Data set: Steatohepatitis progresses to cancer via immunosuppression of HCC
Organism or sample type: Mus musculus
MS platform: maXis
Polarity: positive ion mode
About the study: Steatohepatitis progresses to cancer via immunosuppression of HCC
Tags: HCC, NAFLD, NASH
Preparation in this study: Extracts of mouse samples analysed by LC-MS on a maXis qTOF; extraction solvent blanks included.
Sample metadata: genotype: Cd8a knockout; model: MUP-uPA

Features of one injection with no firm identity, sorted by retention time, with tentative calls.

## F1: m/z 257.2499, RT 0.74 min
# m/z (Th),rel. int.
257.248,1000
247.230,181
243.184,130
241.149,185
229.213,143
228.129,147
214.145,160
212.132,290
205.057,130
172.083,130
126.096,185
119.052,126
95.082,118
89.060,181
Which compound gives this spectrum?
Small ions: 89.060 C4H9O2+. Commonly read as 89.060 (polyethylene glycol unit), though other structures fit.

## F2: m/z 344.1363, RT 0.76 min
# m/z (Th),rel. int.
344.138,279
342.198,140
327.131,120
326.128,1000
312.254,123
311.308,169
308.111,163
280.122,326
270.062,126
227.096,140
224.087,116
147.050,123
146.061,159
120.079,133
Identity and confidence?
Tentative composition C15H22NO8+. A better scan would help confirm this. Estimated probability 0.83.
Peak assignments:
  344.138 = C15H22NO8+ precursor
  326.128 = C15H20NO7+ (loss of H2O)
  308.111 = C15H18NO6+ (loss of 2 H2O)
  280.122 = C14H18NO5+ (loss of CH2O2 + H2O)
  270.062 = C11H12NO7+ (loss of C4H10O)
  146.061 = C9H8NO+

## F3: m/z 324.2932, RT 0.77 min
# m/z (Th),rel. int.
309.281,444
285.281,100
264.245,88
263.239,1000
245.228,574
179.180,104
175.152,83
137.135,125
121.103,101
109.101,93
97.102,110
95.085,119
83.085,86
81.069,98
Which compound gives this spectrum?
Formula candidates: C20H38NO2+ (85% of fragment height). Under C20H38NO2+: fragments: 285.281 C18H37O2+, 263.239 C18H31O+, 245.228 C18H29+, 179.180 C13H23+, 137.135 C10H17+, 121.103 C9H13+, 109.101 C8H13+, 97.102 C7H13+, 95.085 C7H11+, 83.085 C6H11+, 81.069 C6H9+.

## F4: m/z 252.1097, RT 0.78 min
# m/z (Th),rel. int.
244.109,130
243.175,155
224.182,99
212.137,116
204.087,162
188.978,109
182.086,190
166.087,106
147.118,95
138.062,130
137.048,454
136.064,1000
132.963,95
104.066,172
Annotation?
Tentative composition C10H14N5O3+. Estimated probability 0.68.
Peak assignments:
  204.087 = C9H10N5O+ (loss of CH4O2)
  136.064 = C5H6N5+
Ranked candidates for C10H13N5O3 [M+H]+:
  cordycepin, Nc1ncnc2c1ncn2C1OC(CO)CC1O (10%)
  something else (90%)

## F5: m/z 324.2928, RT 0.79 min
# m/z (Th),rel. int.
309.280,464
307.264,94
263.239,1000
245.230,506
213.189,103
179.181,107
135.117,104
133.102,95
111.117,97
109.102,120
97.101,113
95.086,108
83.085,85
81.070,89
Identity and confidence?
Tentative composition C20H38NO2+. Another ion of the same compound would help confirm this. Estimated probability 0.52.
Peak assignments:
  307.264 = C20H35O2+ (loss of NH3)
  263.239 = C18H31O+ (loss of C2H7NO)
  245.230 = C18H29+ (loss of C2H9NO2)
  179.181 = C13H23+
  135.117 = C10H15+
  133.102 = C10H13+
  111.117 = C8H15+
  109.102 = C8H13+
  97.101 = C7H13+
  95.086 = C7H11+
  83.085 = C6H11+
  81.070 = C6H9+

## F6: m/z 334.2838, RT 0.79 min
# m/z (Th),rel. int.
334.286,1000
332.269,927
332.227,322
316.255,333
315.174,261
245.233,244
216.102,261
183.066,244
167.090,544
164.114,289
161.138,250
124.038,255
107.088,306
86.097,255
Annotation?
Small ions: 107.088 C8H11+, 86.097 C5H12N+. Commonly read as 86.097 (leucine or isoleucine immonium), though other structures fit.

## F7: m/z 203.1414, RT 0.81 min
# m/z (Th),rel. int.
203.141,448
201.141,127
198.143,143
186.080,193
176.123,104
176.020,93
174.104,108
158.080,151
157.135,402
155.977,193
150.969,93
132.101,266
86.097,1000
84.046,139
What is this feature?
Likely formula C9H18N2O3 ([M+H]+, ion C9H19N2O3+). Estimated probability 0.89.
Peak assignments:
  203.141 = C9H19N2O3+ precursor
  157.135 = C8H17N2O+ (loss of CH2O2)
  132.101 = C6H14NO2+ (loss of C3H5NO)
  86.097 = C5H12N+
  84.046 = C4H6NO+
Ranked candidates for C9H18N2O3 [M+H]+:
  Ala-Ile, CCC(C)C(NC(=O)C(C)N)C(=O)O (17%)
  Ala-Leu, CC(C)CC(NC(=O)C(C)N)C(=O)O (9%)
  something else (74%)

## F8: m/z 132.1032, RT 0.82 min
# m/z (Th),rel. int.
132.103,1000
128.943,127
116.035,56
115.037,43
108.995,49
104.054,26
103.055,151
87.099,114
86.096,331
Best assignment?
Composition C6H14NO2+; not identified further. A better scan would help confirm this.

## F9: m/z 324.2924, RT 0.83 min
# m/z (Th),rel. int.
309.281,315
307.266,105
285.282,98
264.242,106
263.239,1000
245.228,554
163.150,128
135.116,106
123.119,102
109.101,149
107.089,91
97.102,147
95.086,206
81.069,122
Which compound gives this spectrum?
Tentative composition C20H38NO2+. Another ion of the same compound would help confirm this. Estimated probability 0.73.
Peak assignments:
  307.266 = C20H35O2+ (loss of NH3)
  285.282 = C18H37O2+ (loss of C2HN)
  263.239 = C18H31O+ (loss of C2H7NO)
  245.228 = C18H29+ (loss of C2H9NO2)
  163.150 = C12H19+
  135.116 = C10H15+
  123.119 = C9H15+
  109.101 = C8H13+
  97.102 = C7H13+
  95.086 = C7H11+
  81.069 = C6H9+

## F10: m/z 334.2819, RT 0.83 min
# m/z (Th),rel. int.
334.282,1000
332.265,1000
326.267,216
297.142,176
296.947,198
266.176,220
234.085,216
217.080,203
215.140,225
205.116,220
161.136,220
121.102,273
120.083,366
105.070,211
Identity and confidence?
No annotation.

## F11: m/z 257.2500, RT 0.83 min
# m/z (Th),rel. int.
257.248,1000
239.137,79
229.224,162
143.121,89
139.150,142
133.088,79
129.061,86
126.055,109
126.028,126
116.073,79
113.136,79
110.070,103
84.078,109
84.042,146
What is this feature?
Tentative composition C16H33O2+. May be an in-source fragment.

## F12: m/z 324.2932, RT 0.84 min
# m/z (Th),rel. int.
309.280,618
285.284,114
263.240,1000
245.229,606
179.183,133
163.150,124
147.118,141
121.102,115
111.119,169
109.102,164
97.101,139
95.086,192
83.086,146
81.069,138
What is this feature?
Tentative composition C20H38NO2+. Another ion of the same compound would help confirm this. Estimated probability 0.70.
Peak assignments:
  285.284 = C18H37O2+ (loss of C2HN)
  263.240 = C18H31O+ (loss of C2H7NO)
  245.229 = C18H29+ (loss of C2H9NO2)
  163.150 = C12H19+
  147.118 = C11H15+
  121.102 = C9H13+
  109.102 = C8H13+
  97.101 = C7H13+
  95.086 = C7H11+
  83.086 = C6H11+
  81.069 = C6H9+

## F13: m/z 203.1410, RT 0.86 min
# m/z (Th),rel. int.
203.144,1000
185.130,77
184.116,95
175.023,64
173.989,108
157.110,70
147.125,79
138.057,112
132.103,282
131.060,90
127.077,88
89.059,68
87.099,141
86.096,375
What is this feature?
Losses from the precursor: H2O to 185.130. Small ions: 147.125 C5H15N4O+, 86.096 C5H12N+. Commonly read as 86.096 (leucine or isoleucine immonium), though other structures fit.

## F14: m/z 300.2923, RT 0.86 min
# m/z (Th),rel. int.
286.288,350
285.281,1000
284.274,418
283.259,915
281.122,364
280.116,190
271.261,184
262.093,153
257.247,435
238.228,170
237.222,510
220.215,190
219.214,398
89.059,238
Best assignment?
Tentative composition C18H38NO2+.

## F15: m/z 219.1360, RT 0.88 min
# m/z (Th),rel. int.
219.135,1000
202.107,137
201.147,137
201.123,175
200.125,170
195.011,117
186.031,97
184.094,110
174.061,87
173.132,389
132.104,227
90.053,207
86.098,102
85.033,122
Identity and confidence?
Composition C9H19N2O4+; not identified further. A better scan would help confirm this.
